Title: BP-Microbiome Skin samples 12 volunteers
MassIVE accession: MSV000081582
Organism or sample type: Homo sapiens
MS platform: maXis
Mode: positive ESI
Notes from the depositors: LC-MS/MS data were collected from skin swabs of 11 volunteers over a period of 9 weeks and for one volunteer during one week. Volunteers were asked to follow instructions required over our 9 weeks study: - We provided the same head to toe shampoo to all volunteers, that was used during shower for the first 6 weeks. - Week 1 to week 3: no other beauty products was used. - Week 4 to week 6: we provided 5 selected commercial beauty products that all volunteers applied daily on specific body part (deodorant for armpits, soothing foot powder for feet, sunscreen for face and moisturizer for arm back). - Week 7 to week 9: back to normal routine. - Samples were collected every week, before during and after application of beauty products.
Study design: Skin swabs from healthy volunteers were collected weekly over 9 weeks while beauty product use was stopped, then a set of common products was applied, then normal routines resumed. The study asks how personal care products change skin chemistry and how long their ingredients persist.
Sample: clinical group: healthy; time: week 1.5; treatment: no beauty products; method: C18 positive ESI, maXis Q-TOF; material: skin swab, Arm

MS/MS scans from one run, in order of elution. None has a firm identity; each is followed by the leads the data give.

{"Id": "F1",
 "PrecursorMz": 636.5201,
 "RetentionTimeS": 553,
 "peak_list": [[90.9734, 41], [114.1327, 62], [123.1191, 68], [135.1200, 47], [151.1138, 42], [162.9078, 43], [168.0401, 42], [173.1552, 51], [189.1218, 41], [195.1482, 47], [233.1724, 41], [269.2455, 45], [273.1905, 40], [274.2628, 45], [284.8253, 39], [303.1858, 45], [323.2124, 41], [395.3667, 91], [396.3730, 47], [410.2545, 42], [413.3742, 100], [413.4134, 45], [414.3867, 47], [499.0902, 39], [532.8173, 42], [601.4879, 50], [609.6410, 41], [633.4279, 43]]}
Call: Best ion formula, uncertain: C38H70NO6+. Some main peaks are unassigned, so the spectrum may be mixed.

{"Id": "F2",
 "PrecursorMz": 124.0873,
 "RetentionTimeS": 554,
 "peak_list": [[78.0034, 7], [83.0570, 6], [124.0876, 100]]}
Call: Ion formula C6H10N3+; adduct and structure open. A better scan would help confirm this.

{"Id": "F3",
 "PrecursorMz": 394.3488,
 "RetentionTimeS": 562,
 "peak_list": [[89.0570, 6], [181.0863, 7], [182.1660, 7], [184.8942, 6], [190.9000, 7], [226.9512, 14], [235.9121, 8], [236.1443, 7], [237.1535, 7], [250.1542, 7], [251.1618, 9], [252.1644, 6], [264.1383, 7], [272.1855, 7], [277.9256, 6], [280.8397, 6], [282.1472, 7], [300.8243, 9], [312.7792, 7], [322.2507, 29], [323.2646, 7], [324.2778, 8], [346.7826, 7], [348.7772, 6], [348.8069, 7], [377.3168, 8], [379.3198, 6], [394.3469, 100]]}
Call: Ion formula C28H44N+; adduct and structure open. A better scan would help confirm this.
